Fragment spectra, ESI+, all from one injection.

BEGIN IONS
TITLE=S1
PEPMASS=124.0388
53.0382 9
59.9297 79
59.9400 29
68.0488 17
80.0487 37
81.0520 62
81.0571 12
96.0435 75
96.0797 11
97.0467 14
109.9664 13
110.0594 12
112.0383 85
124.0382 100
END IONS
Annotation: Likely formula C6H5NO2 ([M+H]+, ion C6H6NO2+). Elutes at 15.0 min.

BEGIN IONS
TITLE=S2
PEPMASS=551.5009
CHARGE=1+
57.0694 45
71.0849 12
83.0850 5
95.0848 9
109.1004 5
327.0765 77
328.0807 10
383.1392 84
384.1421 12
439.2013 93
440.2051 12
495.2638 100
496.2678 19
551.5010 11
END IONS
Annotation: Composition C35H67O4+; not identified further. A better scan would help confirm this. Some main peaks are unassigned, so the spectrum may be mixed. Elutes at 15.4 min.

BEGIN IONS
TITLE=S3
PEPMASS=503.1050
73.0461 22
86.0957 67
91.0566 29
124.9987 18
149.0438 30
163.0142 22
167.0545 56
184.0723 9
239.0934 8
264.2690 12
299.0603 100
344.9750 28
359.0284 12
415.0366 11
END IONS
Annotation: Likely metal adduct ion. Elutes at 15.4 min.

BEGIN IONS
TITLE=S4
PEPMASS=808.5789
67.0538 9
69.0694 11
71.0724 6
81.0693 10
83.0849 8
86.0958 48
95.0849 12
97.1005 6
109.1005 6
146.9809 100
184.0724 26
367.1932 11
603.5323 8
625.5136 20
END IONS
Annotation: Best ion formula, uncertain: C44H84NNaO8P+. Likely class: Glycerophospholipids. Elutes at 14.9 min.
Fragment ions: 67.0538 = C5H7+; 69.0694 = C5H9+; 81.0693 = C6H9+; 83.0849 = C6H11+; 86.0958 = C5H12N+; 95.0849 = C7H11+; 97.1005 = C7H13+; 109.1005 = C8H13+; 146.9809 = C2H5NaO4P+

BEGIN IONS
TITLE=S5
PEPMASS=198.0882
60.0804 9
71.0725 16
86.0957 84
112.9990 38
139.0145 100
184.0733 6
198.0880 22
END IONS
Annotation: Composition C6H17NO4P+; not identified further. Elutes at 15.2 min.
Fragment ions: 60.0804 = C3H10N+; 86.0957 = C5H12N+; 112.9990 = CH6O4P+ loss of C5H11N; 139.0145 = C3H8O4P+ loss of C3H9N; 198.0880 = C6H17NO4P+ (precursor)
Chance of each structure for C6H16NO4P [M+H]+: 0.30 2-[hydroxy(methoxy)phosphoryl]oxyethyl-trimethylazanium, COP(=O)([O-])OCC[N+](C)(C)C; 0.70 not listed

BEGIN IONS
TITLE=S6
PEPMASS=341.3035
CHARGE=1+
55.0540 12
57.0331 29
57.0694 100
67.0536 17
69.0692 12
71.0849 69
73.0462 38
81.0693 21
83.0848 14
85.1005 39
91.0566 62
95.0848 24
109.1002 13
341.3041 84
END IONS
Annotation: Probably MG 18:0, C21H42O4, as [M+H-H2O]+. Elutes at 14.9 min.
Fragment ions: 55.0540 = C4H7+; 57.0331 = C3H5O+; 57.0694 = C4H9+; 67.0536 = C5H7+; 69.0692 = C5H9+; 71.0849 = C5H11+; 81.0693 = C6H9+; 83.0848 = C6H11+; 85.1005 = C6H13+; 95.0848 = C7H11+; 109.1002 = C8H13+; 341.3041 = C21H41O3+ (precursor)

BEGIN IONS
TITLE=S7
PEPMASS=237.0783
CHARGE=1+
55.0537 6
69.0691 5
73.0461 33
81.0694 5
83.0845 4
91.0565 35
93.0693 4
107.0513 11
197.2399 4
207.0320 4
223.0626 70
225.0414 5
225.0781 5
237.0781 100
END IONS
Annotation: Likely siloxane background ion. Elutes at 15.0 min.

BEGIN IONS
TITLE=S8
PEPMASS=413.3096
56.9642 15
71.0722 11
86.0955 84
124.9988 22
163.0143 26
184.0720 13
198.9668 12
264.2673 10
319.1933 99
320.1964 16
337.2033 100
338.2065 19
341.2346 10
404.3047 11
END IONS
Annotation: By mass alone: 86.0955 C5H12N+. No formula scored well. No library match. Elutes at 15.4 min.

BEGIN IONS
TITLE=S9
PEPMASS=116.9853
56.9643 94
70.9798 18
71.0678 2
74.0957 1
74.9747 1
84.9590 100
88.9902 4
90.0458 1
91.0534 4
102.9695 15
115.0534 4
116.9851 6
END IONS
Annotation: Likely inorganic or metal-containing ion. Elutes at 15.1 min.

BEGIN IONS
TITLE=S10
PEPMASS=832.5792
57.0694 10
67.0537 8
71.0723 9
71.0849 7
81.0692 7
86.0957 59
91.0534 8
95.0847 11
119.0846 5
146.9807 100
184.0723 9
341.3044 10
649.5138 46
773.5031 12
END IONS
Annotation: Likely formula C46H84NO8P ([M+Na]+, ion C46H84NNaO8P+). Likely class: Glycerophospholipids. Elutes at 15.0 min.
Fragment ions: 57.0694 = C4H9+; 67.0537 = C5H7+; 71.0849 = C5H11+; 81.0692 = C6H9+; 86.0957 = C5H12N+; 91.0534 = C7H7+; 95.0847 = C7H11+; 119.0846 = C9H11+; 146.9807 = C2H5NaO4P+; 341.3044 = C24H39N+•; 773.5031 = C43H75NaO8P+ loss of C3H9N

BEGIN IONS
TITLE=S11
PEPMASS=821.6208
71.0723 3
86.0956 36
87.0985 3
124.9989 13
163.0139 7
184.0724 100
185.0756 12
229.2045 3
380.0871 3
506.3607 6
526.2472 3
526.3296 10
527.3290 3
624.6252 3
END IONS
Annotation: Probably PC O-40:6, C48H86NO7P, as [M+H]+. What was isolated is the M+1 isotope of that ion. Elutes at 15.0 min.

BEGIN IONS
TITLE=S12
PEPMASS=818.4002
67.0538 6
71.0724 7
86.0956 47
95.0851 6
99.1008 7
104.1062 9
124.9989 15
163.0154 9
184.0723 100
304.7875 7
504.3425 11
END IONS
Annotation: By mass alone: 104.1062 C5H14NO+, 95.0851 C7H11+, 86.0956 C5H12N+, 67.0538 C5H7+. No formula scored well. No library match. Elutes at 15.0 min.

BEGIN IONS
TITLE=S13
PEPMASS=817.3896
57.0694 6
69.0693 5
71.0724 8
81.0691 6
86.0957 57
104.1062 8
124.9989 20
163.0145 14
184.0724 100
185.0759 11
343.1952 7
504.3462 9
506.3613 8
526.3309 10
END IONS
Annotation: By mass alone: 104.1062 C5H14NO+, 86.0957 C5H12N+, 81.0691 C6H9+, 69.0693 C5H9+, 57.0694 C4H9+. No formula scored well. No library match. Elutes at 15.1 min.

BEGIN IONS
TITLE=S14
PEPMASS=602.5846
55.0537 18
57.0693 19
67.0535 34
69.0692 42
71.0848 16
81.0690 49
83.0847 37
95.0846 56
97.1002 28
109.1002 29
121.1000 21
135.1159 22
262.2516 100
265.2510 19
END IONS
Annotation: Likely formula C40H77NO3 ([M+H-H2O]+, ion C40H76NO2+). Elutes at 15.2 min.
Fragment ions: 55.0537 = C4H7+; 57.0693 = C4H9+; 67.0535 = C5H7+; 69.0692 = C5H9+; 71.0848 = C5H11+; 81.0690 = C6H9+; 83.0847 = C6H11+; 95.0846 = C7H11+; 97.1002 = C7H13+; 109.1002 = C8H13+; 121.1000 = C9H13+; 135.1159 = C10H15+; 262.2516 = C18H32N+; 265.2510 = C18H33O+

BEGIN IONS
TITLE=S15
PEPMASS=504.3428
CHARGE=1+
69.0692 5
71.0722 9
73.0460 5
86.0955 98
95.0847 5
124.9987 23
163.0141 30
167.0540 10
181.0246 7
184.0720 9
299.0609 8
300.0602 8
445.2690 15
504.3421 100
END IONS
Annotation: Best ion formula, uncertain: C26H51NO6P+. Likely class: Glycerophospholipids. Elutes at 14.9 min.
Fragment ions: 69.0692 = C5H9+; 86.0955 = C5H12N+; 95.0847 = C7H11+; 124.9987 = C2H6O4P+; 163.0141 = C5H8O4P+; 181.0246 = C5H10O5P+; 184.0720 = C5H15NO4P+; 445.2690 = C23H42O6P+ loss of C3H9N; 504.3421 = C26H51NO6P+ (precursor)

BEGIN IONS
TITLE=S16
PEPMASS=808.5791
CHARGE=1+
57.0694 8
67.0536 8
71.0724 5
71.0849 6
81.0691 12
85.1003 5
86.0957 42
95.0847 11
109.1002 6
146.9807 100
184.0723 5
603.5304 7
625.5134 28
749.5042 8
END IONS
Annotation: Likely formula C44H84NO8P ([M+Na]+, ion C44H84NNaO8P+). Likely class: Glycerophospholipids. Elutes at 15.3 min.
Fragment ions: 57.0694 = C4H9+; 67.0536 = C5H7+; 71.0849 = C5H11+; 81.0691 = C6H9+; 85.1003 = C6H13+; 86.0957 = C5H12N+; 95.0847 = C7H11+; 109.1002 = C8H13+; 146.9807 = C2H5NaO4P+; 749.5042 = C41H75NaO8P+ loss of C3H9N

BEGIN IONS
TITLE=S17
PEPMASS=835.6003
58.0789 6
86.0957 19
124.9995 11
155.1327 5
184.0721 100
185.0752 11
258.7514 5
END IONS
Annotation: Probably PC 40:6, C48H84NO8P, as [M+H]+. What was isolated is the M+1 isotope of that ion. Elutes at 15.2 min.

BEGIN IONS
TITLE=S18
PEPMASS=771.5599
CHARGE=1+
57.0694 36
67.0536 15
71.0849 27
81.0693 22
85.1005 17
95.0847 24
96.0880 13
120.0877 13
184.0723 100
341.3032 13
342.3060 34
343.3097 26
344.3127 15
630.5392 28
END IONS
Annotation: Best ion formula, uncertain: C42H80N2O8P+. A better scan would help confirm this. Elutes at 15.3 min.
Fragment ions: 57.0694 = C4H9+; 67.0536 = C5H7+; 71.0849 = C5H11+; 81.0693 = C6H9+; 85.1005 = C6H13+; 95.0847 = C7H11+; 184.0723 = C5H15NO4P+; 341.3032 = C21H41O3+; 344.3127 = C20H42NO3+; 630.5392 = C40H72NO4+

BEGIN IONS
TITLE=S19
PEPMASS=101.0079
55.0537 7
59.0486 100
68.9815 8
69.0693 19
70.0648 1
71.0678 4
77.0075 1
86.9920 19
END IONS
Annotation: Reads as magnesium adduct ion (MgC2H5O3+). A better scan would help confirm this. Elutes at 14.9 min.

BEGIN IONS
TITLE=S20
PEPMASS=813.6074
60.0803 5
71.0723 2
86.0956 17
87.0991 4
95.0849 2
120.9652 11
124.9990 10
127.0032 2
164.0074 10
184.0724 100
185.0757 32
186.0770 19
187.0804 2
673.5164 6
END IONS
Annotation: Best ion formula, uncertain: C43H87N2NaO8P+. This ion alone may not settle the call. Elutes at 14.9 min.
Fragment ions: 60.0803 = C3H10N+; 86.0956 = C5H12N+; 164.0074 = C2H8NNaO4P+

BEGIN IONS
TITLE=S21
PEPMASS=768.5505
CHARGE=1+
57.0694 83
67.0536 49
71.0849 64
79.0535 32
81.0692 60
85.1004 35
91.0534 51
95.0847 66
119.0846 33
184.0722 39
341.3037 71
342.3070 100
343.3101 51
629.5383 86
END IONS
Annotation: Composition C43H79NO8P+; not identified further. Likely class: Glycerophospholipids. Elutes at 15.3 min.
Fragment ions: 57.0694 = C4H9+; 67.0536 = C5H7+; 71.0849 = C5H11+; 79.0535 = C6H7+; 81.0692 = C6H9+; 85.1004 = C6H13+; 91.0534 = C7H7+; 95.0847 = C7H11+; 119.0846 = C9H11+; 184.0722 = C5H15NO4P+; 341.3037 = C21H41O3+

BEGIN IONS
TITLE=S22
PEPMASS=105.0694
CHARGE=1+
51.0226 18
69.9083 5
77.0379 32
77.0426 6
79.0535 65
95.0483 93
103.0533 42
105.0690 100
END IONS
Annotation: Composition C8H9+; not identified further. Elutes at 15.3 min.

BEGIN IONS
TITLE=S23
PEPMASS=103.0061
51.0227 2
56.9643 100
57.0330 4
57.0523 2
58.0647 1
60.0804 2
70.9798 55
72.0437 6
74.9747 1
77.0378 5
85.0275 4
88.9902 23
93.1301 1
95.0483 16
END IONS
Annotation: Reads as calcium adduct ion (CaC2H7O2+). Elutes at 15.1 min.

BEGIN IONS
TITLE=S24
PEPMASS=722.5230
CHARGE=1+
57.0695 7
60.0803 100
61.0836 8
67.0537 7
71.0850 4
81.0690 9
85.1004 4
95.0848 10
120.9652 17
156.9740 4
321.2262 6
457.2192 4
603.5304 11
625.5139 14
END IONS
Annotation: By mass alone: 95.0848 C7H11+, 81.0690 C6H9+, 67.0537 C5H7+, 60.0803 C3H10N+, 57.0695 C4H9+. No formula scored well. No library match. Elutes at 15.4 min.

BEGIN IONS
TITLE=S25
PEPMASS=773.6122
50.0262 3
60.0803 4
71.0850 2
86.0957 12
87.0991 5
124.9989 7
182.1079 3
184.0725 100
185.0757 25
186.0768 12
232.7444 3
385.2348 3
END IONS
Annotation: Probably SM 38:2;O3, C43H85N2O7P, as [M+H]+. Elutes at 14.9 min.
Fragment ions: 86.0957 = C5H12N+; 124.9989 = C2H6O4P+; 184.0725 = C5H15NO4P+

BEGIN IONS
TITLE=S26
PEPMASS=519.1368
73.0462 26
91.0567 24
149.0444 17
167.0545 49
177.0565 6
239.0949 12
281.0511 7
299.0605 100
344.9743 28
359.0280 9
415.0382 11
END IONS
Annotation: Likely siloxane background ion. Elutes at 15.0 min.

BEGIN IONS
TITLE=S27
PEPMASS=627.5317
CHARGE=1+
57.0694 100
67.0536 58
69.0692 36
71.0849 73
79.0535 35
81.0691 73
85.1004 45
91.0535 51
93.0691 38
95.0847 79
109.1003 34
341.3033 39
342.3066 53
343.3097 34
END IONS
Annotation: Tentative formulas, best first: C41H71O4+ (86% of fragment height). Top candidate: [M+H]+ of C41H70O4. Assuming C41H71O4+: fragment formulas: 341.3033 C21H41O3+, 109.1003 C8H13+, 95.0847 C7H11+, 93.0691 C7H9+, 91.0535 C7H7+, 85.1004 C6H13+, 81.0691 C6H9+, 79.0535 C6H7+, 71.0849 C5H11+, 69.0692 C5H9+, 67.0536 C5H7+, 57.0694 C4H9+. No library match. Elutes at 15.4 min.

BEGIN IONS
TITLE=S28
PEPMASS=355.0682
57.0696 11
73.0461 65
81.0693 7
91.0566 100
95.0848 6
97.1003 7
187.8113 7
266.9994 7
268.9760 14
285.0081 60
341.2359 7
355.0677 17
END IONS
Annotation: Likely metal adduct ion. Elutes at 15.4 min.

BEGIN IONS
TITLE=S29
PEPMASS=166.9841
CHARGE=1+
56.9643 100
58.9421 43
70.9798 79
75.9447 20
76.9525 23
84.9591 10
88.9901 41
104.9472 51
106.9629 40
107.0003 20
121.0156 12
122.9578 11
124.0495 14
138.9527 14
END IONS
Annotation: Likely inorganic or metal-containing ion. Elutes at 14.9 min.

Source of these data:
Acquired on: Orbitrap Fusion Lumos
Study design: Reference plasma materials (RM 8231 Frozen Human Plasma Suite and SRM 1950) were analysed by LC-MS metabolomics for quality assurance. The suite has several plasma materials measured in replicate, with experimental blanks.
Run type: blank
Method: C18 HSS T3, positive mode
Title: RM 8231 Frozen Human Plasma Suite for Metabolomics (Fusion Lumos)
